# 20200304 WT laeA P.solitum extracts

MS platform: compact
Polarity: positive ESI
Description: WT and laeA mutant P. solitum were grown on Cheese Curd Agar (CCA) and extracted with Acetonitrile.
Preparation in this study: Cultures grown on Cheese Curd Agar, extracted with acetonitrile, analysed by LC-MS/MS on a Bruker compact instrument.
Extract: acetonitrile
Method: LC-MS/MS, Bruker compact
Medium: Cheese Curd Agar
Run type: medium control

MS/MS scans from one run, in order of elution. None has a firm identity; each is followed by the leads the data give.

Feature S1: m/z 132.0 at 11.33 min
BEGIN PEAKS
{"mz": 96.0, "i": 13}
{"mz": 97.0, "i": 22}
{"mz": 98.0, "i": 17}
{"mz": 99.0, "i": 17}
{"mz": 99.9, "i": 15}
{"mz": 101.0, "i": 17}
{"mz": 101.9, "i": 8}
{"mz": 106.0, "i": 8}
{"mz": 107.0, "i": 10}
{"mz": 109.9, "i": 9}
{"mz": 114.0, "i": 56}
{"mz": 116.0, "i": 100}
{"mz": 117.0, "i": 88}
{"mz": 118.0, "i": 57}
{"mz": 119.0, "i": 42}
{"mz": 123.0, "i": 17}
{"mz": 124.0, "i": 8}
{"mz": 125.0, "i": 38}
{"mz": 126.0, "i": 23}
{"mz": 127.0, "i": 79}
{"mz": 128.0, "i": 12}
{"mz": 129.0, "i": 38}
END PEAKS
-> Likely inorganic or metal-containing ion.

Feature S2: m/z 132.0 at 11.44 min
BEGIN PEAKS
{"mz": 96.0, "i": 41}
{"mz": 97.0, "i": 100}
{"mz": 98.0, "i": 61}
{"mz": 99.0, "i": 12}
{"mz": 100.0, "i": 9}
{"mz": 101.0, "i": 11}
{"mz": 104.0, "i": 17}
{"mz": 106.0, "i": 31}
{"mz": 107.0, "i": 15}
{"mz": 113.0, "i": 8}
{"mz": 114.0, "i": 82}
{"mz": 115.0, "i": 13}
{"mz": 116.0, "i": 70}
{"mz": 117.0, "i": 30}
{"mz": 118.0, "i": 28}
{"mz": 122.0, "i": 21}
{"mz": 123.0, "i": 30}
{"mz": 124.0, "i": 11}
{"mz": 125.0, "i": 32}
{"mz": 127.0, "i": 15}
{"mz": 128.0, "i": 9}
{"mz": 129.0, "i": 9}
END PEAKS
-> Likely inorganic or metal-containing ion. This scan alone may not settle the call.

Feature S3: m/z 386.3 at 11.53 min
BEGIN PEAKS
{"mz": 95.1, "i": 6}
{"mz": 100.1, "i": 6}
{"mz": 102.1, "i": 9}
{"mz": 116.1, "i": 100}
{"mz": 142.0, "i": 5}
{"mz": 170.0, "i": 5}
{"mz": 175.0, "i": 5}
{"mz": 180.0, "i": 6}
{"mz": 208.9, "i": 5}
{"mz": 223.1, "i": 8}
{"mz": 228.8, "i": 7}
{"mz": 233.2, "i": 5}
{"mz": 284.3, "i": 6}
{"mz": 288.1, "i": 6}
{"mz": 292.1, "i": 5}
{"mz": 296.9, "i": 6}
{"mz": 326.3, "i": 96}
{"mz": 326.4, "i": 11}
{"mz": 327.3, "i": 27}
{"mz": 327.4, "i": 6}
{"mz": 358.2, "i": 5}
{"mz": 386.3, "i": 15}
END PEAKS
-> Best ion formula, uncertain: C22H44NO4+. This scan alone may not settle the call.

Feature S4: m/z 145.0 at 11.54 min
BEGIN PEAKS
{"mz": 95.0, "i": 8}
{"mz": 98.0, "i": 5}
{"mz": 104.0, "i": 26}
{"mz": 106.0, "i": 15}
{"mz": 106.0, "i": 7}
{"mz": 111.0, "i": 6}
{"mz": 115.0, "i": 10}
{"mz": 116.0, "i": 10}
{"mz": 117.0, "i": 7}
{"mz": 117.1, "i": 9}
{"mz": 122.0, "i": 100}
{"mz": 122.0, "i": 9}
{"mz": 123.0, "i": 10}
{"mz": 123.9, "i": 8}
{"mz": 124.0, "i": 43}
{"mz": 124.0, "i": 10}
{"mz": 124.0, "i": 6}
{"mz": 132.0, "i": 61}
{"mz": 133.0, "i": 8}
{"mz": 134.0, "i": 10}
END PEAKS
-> Likely inorganic or metal-containing ion.

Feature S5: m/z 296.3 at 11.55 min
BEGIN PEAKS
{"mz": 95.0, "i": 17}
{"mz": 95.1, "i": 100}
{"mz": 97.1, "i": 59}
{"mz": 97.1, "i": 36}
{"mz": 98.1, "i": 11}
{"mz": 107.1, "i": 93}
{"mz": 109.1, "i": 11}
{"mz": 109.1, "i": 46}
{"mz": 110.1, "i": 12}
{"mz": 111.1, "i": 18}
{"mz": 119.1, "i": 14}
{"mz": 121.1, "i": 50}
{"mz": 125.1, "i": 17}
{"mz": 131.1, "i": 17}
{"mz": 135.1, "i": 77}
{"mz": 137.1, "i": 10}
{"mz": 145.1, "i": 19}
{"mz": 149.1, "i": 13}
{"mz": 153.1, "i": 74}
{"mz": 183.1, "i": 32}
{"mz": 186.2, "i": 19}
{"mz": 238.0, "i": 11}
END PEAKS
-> Best ion formula, uncertain: C18H34NO2+.

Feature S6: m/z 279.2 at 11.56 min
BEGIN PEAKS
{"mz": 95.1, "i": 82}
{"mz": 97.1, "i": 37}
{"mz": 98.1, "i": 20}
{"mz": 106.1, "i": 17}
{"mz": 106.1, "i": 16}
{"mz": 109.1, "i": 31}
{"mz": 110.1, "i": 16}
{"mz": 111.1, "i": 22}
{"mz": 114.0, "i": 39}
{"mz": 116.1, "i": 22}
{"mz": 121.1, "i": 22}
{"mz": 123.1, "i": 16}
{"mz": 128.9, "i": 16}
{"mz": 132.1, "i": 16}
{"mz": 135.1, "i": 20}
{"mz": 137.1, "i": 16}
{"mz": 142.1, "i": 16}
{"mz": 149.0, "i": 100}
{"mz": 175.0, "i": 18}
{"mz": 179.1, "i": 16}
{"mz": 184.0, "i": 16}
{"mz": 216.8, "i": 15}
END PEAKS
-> Best ion formula, uncertain: C18H31O2+. This scan alone may not settle the call.

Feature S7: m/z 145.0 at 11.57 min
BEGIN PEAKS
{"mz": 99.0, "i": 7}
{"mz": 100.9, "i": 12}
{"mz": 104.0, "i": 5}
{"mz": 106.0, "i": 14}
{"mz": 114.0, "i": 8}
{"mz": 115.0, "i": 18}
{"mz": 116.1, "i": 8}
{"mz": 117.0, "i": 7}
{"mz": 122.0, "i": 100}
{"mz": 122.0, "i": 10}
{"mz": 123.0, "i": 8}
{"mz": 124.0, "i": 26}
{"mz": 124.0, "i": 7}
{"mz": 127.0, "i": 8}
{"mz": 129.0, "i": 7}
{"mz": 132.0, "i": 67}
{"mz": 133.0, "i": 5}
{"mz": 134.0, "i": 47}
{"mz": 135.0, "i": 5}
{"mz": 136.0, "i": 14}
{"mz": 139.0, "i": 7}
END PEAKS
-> Likely inorganic or metal-containing ion. This scan alone may not settle the call.

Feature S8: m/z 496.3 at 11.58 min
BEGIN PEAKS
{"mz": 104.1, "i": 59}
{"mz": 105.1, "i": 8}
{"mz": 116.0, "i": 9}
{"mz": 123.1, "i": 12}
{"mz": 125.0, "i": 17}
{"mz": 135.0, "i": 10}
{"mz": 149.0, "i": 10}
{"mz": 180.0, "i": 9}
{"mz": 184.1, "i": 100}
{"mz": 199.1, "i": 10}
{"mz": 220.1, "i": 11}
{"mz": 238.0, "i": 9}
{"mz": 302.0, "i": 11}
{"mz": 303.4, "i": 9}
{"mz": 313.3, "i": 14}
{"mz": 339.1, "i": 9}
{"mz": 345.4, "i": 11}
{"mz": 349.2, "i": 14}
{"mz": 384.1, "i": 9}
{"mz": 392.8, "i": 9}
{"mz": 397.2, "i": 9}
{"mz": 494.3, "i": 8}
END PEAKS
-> Best ion formula, uncertain: C24H51NO7P+. This scan alone may not settle the call.

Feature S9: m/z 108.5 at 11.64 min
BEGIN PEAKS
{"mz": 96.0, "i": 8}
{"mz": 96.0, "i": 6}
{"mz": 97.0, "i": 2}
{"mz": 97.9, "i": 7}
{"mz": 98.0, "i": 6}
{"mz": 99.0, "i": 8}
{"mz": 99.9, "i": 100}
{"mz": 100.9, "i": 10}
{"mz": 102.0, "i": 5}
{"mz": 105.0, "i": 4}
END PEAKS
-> Likely inorganic or metal-containing ion.

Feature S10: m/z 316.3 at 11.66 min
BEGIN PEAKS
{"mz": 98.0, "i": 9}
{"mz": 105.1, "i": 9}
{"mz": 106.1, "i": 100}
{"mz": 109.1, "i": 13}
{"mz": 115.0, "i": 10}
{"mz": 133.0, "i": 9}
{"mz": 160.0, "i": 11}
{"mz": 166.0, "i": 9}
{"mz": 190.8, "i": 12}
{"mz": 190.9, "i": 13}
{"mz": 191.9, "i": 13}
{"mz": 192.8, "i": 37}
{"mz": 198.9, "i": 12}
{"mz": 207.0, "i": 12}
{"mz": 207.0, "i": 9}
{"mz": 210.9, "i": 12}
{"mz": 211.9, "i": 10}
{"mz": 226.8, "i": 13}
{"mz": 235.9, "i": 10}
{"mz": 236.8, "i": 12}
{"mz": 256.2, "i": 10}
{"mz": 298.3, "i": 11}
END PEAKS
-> Best ion formula, uncertain: C18H38NO3+.

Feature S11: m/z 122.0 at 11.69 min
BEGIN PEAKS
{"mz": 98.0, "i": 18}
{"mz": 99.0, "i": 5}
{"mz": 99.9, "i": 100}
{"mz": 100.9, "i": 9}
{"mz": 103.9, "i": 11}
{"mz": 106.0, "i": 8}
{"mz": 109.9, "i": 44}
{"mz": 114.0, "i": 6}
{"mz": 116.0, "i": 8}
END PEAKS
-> Likely inorganic or metal-containing ion.

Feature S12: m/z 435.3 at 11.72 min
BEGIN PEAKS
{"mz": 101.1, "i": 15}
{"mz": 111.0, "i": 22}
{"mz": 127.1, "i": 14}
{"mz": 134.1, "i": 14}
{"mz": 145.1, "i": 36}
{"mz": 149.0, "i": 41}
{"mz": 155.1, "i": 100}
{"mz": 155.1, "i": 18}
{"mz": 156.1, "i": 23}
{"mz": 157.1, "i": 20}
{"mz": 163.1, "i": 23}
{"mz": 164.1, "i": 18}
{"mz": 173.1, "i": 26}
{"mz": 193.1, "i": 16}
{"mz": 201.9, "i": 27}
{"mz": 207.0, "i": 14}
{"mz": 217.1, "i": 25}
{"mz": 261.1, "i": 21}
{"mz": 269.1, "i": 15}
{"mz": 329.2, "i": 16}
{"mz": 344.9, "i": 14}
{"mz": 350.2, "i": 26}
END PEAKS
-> Best ion formula, uncertain: C22H43O8+. This scan alone may not settle the call.

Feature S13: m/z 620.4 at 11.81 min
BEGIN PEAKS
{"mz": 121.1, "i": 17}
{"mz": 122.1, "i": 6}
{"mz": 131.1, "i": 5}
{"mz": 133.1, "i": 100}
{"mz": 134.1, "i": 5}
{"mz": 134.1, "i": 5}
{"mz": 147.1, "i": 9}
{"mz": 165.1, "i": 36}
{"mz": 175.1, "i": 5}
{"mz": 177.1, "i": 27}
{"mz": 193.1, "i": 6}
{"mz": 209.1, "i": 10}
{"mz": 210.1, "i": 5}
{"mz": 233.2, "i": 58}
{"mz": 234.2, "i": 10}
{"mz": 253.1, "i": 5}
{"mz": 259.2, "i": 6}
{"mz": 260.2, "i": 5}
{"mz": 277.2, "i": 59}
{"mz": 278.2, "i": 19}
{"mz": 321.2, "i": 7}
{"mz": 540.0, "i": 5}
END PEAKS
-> [M+NH4]+ of C32H58O10; a weak lead is CCCCCCCCc1ccc(OCCOCCOCCOCCOCCOCCOCCOCCOCCO)cc1 or something close to it. Class: Benzene and substituted derivatives.
Ranked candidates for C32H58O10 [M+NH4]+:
  30% Igepal CA, CC(C)(C)CC(C)(C)c1ccc(OCCOCCOCCOCCOCCOCCOCCOCCOCCO)cc1
  14% CCCCCCCCc1ccc(OCCOCCOCCOCCOCCOCCOCCOCCOCCO)cc1
  56% other

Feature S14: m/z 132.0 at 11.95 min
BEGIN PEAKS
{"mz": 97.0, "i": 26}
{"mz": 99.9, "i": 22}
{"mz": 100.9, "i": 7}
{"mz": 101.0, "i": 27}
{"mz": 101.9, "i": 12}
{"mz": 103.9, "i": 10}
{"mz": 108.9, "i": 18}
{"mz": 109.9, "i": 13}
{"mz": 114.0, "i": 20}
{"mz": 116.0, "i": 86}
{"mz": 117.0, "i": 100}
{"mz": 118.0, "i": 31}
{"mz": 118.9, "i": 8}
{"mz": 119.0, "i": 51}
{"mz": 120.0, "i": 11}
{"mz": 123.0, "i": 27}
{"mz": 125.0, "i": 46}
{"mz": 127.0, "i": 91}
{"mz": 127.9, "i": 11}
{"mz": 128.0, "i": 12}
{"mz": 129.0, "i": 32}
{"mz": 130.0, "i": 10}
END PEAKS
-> Likely inorganic or metal-containing ion.

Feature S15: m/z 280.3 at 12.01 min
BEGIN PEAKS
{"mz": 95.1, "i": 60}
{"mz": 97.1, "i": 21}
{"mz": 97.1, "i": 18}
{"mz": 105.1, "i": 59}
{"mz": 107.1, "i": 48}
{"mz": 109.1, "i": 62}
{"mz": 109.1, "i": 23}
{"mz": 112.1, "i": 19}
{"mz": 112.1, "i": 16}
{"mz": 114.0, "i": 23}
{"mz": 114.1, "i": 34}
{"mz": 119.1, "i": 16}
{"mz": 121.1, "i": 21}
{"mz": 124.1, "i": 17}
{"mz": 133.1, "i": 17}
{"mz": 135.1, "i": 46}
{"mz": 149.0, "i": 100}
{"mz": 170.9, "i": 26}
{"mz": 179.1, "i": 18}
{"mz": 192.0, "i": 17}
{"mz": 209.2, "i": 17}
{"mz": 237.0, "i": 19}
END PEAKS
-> Best ion formula, uncertain: C18H34NO+. This scan alone may not settle the call.
